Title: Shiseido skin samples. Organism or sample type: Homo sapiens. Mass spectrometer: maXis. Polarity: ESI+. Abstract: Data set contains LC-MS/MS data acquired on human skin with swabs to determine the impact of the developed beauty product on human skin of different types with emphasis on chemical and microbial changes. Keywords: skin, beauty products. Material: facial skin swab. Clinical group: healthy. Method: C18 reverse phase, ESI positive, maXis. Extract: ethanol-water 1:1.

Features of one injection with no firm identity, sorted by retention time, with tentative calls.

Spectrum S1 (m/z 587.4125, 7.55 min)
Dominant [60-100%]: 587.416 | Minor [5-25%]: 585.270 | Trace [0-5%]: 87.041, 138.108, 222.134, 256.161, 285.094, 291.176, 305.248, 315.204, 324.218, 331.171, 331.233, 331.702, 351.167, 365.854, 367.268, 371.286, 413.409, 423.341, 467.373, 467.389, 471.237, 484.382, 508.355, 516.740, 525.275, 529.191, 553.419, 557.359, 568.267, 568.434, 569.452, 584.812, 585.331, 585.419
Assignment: Best ion formula, uncertain: C30H60NaO9+. This ion alone may not settle the call.

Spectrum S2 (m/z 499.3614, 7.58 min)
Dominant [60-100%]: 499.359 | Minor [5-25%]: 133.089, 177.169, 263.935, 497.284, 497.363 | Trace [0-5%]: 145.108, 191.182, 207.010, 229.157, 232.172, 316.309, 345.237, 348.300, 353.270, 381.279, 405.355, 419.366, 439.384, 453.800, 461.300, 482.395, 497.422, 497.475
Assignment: Best ion formula, uncertain: C26H52NaO7+. This ion alone may not settle the call.

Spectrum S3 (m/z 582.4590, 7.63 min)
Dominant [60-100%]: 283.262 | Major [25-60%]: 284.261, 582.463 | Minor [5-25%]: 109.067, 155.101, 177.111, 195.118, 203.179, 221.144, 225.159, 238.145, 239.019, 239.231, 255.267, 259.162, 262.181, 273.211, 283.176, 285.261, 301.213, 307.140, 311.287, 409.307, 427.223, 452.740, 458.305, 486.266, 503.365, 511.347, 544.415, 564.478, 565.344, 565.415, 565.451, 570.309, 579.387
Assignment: The ion is C30H64NO9+. This scan alone may not settle the call. Confidence 0.96.
Peak assignments: 109.067 = C7H9O+; 177.111 = C8H17O4+; 195.118 = C15H15+; 203.179 = C15H23+; 238.145 = C13H20NO3+; 255.267 = C17H35O+; 262.181 = C16H24NO2+; 283.176 = C12H27O7+; 283.262 = C18H35O2+; 284.261 = C17H34NO2+; 285.261 = C21H33+; 307.140 = C13H23O8+; 582.463 = precursor

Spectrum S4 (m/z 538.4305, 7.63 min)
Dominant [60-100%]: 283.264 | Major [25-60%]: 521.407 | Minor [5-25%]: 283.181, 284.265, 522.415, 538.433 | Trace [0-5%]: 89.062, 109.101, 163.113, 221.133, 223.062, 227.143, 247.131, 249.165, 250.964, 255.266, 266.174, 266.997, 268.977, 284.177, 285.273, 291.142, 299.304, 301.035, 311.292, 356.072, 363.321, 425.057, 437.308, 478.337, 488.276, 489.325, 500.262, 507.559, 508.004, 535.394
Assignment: Tentatively CCCCCCCCCCCCCCCC(=O)OCCOCCOCCOCCOCCOCCO or a related isomer (C28H56O8, [M+NH4]+). Confidence 0.66.
Peak assignments: 283.264 = C18H35O2+; 521.407 = C28H57O8+; 538.433 = precursor
Ranked candidates for C28H56O8 [M+NH4]+: CCCCCCCCCCCCCCCC(=O)OCCOCCOCCOCCOCCOCCO (66%); other (34%)

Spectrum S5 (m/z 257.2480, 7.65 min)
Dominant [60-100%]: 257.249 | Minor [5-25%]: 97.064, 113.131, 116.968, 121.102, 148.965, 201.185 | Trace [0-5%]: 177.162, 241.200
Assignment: Ion C16H33O2+, likely [M+H]+ of C16H32O2; structure open. Likely class: Fatty Acyls. Confidence 0.88.
Peak assignments: 97.064 = C6H9O+; 113.131 = C8H17+; 121.102 = C9H13+; 201.185 = C12H25O2+; 257.249 = precursor
Ranked candidates for C16H32O2 [M+H]+: Butyl laurate, CCCCCCCCCCCC(=O)OCCCC (44%); 2-methylpropyl dodecanoate, CCCCCCCCCCCC(=O)OCC(C)C (6%); Methyl pentadecanoate, CCCCCCCCCCCCCCC(=O)OC (5%); 2-methylpropyl 10-methylundecanoate, CC(C)CCCCCCCCC(=O)OCC(C)C (4%); other (41%)

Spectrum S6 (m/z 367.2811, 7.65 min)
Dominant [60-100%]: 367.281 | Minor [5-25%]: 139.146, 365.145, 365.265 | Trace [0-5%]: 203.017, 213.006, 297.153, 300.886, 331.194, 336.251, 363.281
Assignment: The ion is C20H40NaO4+. This ion alone may not settle the call.

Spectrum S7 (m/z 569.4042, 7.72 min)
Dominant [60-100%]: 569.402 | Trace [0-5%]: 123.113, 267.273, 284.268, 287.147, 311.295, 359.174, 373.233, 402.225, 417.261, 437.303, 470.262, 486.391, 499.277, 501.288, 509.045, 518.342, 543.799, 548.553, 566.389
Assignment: The ion is C30H58NaO8+. This ion alone may not settle the call.

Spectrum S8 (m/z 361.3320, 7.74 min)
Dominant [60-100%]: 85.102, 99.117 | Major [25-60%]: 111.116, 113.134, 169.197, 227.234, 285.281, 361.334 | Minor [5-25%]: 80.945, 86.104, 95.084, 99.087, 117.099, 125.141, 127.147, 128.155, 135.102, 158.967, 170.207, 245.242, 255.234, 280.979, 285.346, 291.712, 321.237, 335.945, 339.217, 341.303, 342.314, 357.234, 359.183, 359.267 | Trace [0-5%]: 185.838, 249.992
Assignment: Low-mass fragments fit 169.197 C12H25+, 127.147 C9H19+, 113.134 C8H17+, 111.116 C8H15+, 99.117 C7H15+, 85.102 C6H13+.

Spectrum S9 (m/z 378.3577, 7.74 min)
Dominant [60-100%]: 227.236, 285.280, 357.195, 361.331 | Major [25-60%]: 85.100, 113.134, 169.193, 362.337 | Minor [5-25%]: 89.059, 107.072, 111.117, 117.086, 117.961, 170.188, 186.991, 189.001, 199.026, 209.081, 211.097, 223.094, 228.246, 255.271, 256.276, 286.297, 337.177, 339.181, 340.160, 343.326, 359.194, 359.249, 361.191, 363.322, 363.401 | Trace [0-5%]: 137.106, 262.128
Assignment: Losses from the precursor: NH3 to 361.331. Low-mass fragments fit 170.188 C11H24N+, 113.134 C8H17+, 111.117 C8H15+, 89.059 C4H9O2+, 85.100 C6H13+.

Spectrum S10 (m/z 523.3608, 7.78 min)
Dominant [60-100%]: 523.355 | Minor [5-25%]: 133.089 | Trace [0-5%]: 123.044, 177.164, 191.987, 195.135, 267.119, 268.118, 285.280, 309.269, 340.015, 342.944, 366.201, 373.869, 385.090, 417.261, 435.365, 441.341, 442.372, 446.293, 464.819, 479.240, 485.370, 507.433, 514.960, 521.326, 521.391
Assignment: The ion is C28H52NaO7+. This ion alone may not settle the call.

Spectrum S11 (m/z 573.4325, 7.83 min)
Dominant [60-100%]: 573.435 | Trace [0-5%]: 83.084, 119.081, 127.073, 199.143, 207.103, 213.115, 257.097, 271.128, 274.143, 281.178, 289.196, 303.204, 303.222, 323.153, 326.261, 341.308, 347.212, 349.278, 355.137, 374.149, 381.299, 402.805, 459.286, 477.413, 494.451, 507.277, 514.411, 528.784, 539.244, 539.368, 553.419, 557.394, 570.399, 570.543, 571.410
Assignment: Best ion formula, uncertain: C30H62NaO8+. This ion alone may not settle the call.

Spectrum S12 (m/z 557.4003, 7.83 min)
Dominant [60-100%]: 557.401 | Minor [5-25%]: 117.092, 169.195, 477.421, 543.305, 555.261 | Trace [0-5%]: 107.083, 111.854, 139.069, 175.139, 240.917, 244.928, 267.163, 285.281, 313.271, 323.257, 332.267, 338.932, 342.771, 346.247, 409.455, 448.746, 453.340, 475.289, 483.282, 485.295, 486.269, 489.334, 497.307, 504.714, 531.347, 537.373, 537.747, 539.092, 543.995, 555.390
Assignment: Best ion formula, uncertain: C29H58NaO8+. This ion alone may not settle the call.

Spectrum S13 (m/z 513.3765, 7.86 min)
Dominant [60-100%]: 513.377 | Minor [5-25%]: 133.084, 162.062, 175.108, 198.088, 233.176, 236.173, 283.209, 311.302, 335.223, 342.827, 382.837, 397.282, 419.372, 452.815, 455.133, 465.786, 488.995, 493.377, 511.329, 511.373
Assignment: The ion is C27H54NaO7+. This ion alone may not settle the call.

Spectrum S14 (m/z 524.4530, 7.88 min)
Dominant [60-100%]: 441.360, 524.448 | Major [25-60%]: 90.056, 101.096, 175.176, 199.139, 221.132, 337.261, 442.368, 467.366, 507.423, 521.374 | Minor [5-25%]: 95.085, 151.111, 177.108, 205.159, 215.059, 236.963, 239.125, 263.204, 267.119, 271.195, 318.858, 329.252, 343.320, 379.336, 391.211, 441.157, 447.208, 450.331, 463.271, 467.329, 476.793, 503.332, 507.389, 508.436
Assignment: The ion is C28H62NO7+. This scan alone may not settle the call. Much of the strong signal is not assigned to this ion.

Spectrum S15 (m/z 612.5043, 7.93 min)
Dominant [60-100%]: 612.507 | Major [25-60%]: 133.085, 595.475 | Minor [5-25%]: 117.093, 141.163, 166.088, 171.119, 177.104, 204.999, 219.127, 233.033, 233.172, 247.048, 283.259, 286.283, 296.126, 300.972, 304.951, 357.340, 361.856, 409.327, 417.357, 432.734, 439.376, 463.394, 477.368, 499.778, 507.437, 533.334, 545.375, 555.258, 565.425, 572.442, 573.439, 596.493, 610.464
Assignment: Best ion formula, uncertain: C32H70NO9+. This scan alone may not settle the call.
